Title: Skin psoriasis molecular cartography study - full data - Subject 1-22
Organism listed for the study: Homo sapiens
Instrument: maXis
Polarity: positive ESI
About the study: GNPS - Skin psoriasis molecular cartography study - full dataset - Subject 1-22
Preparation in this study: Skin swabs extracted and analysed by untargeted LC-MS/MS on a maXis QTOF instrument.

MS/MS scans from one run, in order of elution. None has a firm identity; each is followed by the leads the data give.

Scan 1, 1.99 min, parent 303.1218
303.123 | 6 <precursor>
301.171 | 7
285.277 | 5
285.169 | 5
284.190 | 7
273.113 | 7 <C16H17O4+ (CH2O lost)>
213.094 | 12
210.124 | 4
208.094 | 5
177.054 | 4 <C10H9O3+>
151.042 | 4
138.069 | 7
137.060 | 100 <C8H9O2+>
102.097 | 5
Call: Ion C17H19O5+, likely [M+H]+ of C17H18O5; structure open. Confidence 0.82.

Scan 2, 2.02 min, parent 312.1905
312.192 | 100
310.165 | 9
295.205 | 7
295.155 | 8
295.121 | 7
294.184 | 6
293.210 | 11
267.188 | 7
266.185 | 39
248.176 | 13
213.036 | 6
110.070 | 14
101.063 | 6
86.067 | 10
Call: Best ion formula, uncertain: C15H26N3O4+. This scan alone may not settle the call.

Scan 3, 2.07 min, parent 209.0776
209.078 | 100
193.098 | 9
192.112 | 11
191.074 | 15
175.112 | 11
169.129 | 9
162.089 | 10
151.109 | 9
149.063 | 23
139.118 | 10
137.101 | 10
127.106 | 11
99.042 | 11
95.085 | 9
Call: Best ion formula, uncertain: C9H14NaO4+. This scan alone may not settle the call.

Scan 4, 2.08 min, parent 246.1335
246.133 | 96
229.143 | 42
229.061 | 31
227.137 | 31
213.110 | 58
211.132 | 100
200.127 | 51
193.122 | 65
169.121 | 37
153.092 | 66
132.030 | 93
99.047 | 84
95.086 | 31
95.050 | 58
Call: Best ion formula, uncertain: C11H20NO5+.

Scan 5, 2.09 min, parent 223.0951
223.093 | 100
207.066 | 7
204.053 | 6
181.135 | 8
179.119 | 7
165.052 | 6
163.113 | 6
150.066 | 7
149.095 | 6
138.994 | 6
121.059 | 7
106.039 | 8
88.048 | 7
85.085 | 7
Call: Best ion formula, uncertain: C10H16NaO4+. This scan alone may not settle the call.

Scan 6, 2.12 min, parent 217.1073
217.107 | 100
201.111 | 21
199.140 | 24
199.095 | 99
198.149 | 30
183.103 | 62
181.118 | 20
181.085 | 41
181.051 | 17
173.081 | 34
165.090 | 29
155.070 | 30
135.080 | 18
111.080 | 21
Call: Best ion formula, uncertain: C10H17O5+.

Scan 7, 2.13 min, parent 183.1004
183.100 | 100 <precursor>
169.088 | 10
166.136 | 7
165.092 | 77 <C10H13O2+ (H2O lost)>
155.072 | 8
153.054 | 16 <C8H9O3+ (C2H6 lost)>
149.095 | 8
139.038 | 6 <C7H7O3+ (C3H8 lost)>
137.099 | 14
125.058 | 15
123.080 | 11 <C8H11O+ (C2H4O2 lost)>
111.042 | 6
107.083 | 7
93.068 | 6
Call: Ion C10H15O3+, likely [M+H]+ of C10H14O3; structure open. Confidence 0.74.

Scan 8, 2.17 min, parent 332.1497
330.202 | 11
315.129 | 6
200.104 | 8
167.069 | 37 <C9H11O3+>
150.061 | 8
149.059 | 100 <C9H9O2+>
137.059 | 37 <C8H9O2+>
105.033 | 10 <C7H5O+>
Call: Best ion formula, uncertain: C18H22NO5+. This scan alone may not settle the call. Confidence 0.77.

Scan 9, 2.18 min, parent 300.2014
285.179 | 7
284.178 | 9
283.176 | 100 <C12H27O7+ (NH3 lost)>
268.073 | 5
251.095 | 4
177.114 | 6
149.058 | 5
137.060 | 14 <C8H9O2+>
133.085 | 9 <C6H13O3+>
Call: Best ion formula, uncertain: C12H30NO7+. Another ion of the same compound would help confirm this. Confidence 0.70.

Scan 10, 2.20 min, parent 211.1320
211.132 | 78 <precursor>
195.105 | 16
193.124 | 21
169.120 | 46
167.106 | 11 <C10H15O2+ (C2H4O lost)>
167.067 | 13
153.091 | 37 <C9H13O2+ (C3H6O lost)>
151.072 | 12
149.059 | 100 <C9H9O2+ (C3H10O lost)>
135.077 | 13
107.082 | 13
105.034 | 42 <C7H5O+>
99.044 | 21 <C5H7O2+>
95.048 | 14 <C6H7O+>
Call: Ion C12H19O3+, likely [M+H]+ of C12H18O3; structure open. This scan alone may not settle the call. Confidence 0.89.

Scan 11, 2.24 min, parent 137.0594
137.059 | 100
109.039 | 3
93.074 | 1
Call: Best ion formula, uncertain: C8H9O2+. This scan alone may not settle the call.

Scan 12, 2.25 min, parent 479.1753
317.126 | 28
299.111 | 30 <C14H19O7+>
281.103 | 79 <C14H17O6+>
263.092 | 49 <C14H15O5+>
251.124 | 95
251.091 | 37 <C13H15O5+>
227.090 | 81 <C11H15O5+>
210.084 | 24
209.081 | 84 <C11H13O4+>
197.081 | 46 <C10H13O4+>
194.057 | 44 <C10H10O4+•>
185.080 | 100 <C9H13O4+>
167.069 | 22 <C9H11O3+>
133.048 | 24 <C5H9O4+>
Call: [M+H]+ of C20H30O13; probably Kelampayoside A, COc1cc(OC2OC(COC3OCC(O)(CO)C3O)C(O)C(O)C2O)cc(OC)c1OC or a near isomer. Confidence 0.87.
Possible structures for C20H30O13 [M+H]+ (probability): Kelampayoside A, COc1cc(OC2OC(COC3OCC(O)(CO)C3O)C(O)C(O)C2O)cc(OC)c1OC (0.24); COc1cc(OC2OC(COC3OCC(O)C(O)C3O)C(O)C(O)C2O)cc(OC)c1OC (0.03); not listed (0.73)

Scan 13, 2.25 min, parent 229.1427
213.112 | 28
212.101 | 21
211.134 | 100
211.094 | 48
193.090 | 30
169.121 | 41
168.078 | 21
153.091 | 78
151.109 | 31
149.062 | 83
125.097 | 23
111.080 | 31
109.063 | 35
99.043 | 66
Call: Ion formula C12H21O4+; adduct and structure open.

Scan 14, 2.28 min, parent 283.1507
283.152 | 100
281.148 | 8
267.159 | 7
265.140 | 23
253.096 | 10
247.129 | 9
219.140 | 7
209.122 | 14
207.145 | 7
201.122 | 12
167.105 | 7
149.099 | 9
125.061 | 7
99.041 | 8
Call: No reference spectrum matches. No formula scored well. Neutral losses: H2O to 265.140, 2 H2O to 247.129.

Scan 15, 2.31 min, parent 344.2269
344.228 | 14 <precursor>
328.205 | 10
327.202 | 85 <C14H31O8+ (NH3 lost)>
239.084 | 5
214.118 | 5
185.081 | 100 <C9H13O4+>
181.049 | 8
177.114 | 12 <C11H15NO+•>
163.076 | 25 <C10H11O2+>
154.062 | 5
153.055 | 10 <C8H9O3+>
133.084 | 18
105.033 | 7 <C7H5O+>
89.058 | 12
Call: Likely heptaethylene glycol, OCCOCCOCCOCCOCCOCCOCCO (C14H30O8, [M+NH4]+). Class: Organooxygen compounds. Confidence 0.85.
Possible structures for C14H30O8 [M+NH4]+ (probability): heptaethylene glycol, OCCOCCOCCOCCOCCOCCOCCO (0.85); not listed (0.15)

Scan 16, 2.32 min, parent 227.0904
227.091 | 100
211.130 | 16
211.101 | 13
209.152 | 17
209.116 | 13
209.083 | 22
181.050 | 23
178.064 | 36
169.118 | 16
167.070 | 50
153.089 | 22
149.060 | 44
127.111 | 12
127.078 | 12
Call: Best ion formula, uncertain: C11H15O5+.

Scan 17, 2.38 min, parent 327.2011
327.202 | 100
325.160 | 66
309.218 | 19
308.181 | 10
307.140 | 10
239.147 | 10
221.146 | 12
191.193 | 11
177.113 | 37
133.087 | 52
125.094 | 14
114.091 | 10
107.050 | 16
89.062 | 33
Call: Best ion formula, uncertain: C14H31O8+.

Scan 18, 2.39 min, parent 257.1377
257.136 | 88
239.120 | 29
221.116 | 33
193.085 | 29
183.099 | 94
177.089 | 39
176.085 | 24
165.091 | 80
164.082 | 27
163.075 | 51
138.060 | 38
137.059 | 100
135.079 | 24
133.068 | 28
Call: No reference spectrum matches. No formula scored well. Neutral losses: 2 H2O to 221.116.

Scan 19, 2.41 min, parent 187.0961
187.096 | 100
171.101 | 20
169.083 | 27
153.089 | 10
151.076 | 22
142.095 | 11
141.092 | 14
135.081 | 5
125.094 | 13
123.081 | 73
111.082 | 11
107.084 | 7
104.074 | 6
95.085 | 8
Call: Ion C9H15O4+, likely [M+H]+ of C9H14O4; structure open.

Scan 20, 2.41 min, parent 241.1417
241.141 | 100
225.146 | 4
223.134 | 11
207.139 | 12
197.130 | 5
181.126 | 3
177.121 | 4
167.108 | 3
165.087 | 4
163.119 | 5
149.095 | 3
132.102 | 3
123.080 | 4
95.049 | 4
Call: Best ion formula, uncertain: C13H21O4+. This scan alone may not settle the call.

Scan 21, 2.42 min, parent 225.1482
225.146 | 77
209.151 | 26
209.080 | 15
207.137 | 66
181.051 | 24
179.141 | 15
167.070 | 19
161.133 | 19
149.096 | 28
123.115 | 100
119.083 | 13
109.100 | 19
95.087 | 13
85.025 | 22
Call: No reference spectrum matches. No formula scored well. Neutral losses: H2O to 207.137, CH2O2 + H2O to 161.133. Fragments with one fitting formula: 161.133 C12H17+.

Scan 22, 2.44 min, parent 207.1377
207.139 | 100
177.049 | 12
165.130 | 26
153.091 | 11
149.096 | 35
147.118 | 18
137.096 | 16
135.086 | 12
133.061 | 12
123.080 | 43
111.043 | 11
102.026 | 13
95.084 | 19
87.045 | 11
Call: Ion formula C13H19O2+; adduct and structure open.

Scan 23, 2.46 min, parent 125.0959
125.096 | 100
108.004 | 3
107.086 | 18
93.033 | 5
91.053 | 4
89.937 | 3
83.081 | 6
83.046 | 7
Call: Best ion formula, uncertain: C8H13O+. This scan alone may not settle the call.

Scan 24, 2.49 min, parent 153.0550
153.054 | 100 <precursor>
135.081 | 3
125.092 | 7
125.059 | 38 <C7H9O2+ (CO lost)>
117.093 | 3
117.069 | 6
111.083 | 3
111.043 | 9
109.063 | 3
107.084 | 6
97.111 | 3
93.069 | 6
93.033 | 10 <C6H5O+ (C2H4O2 lost)>
79.058 | 3
Call: Ion C8H9O3+, likely [M+H]+ of C8H8O3; structure open. This scan alone may not settle the call. Confidence 0.83.
Possible structures for C8H8O3 [M+H]+ (probability): 3-Hydroxyphenylacetic acid, O=C(O)Cc1cccc(O)c1 (0.17); 3-methoxy-6-oxocyclohexa-2,4-diene-1-carbaldehyde, COC1=CC(C=O)C(=O)C=C1 (0.06); 3,3-dimethylcyclohex-5-ene-1,2,4-trione, CC1(C)C(=O)C=CC(=O)C1=O (0.04); not listed (0.73)

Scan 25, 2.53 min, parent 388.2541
388.251 | 28 <precursor>
373.236 | 4
372.229 | 18
371.228 | 100 <C16H35O9+ (NH3 lost)>
207.139 | 12 <C13H19O2+>
177.112 | 7 <C8H17O4+ from *CCOCCOCCOCCO>
133.086 | 13 <C6H13O3+ from *CCOCCOCCO>
Call: Likely Octaethylene glycol, OCCOCCOCCOCCOCCOCCOCCOCCO (C16H34O9, [M+NH4]+). Confidence 0.87.
Possible structures for C16H34O9 [M+NH4]+ (probability): Octaethylene glycol, OCCOCCOCCOCCOCCOCCOCCOCCO (0.87); not listed (0.13)

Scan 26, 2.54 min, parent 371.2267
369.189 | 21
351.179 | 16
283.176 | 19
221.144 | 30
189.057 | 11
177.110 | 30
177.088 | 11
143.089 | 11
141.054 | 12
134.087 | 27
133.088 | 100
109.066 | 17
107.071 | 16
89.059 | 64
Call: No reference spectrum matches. No formula scored well. Fragments with one fitting formula: 89.059 C4H9O2+.

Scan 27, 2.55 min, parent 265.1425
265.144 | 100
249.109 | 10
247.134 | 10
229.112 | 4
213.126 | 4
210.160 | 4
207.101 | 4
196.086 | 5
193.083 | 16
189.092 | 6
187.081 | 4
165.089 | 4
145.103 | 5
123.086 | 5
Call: Best ion formula, uncertain: C15H21O4+.

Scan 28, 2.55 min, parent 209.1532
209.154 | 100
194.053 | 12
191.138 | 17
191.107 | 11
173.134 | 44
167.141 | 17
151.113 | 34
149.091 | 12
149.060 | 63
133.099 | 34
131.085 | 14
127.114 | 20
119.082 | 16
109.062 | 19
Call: Ion formula C13H21O2+; adduct and structure open.

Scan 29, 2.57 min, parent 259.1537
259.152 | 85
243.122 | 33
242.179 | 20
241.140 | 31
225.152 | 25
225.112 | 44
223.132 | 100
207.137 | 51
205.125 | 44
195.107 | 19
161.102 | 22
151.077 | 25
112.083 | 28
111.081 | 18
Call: Ion C13H23O5+, likely [M+H]+ of C13H22O5; structure open.
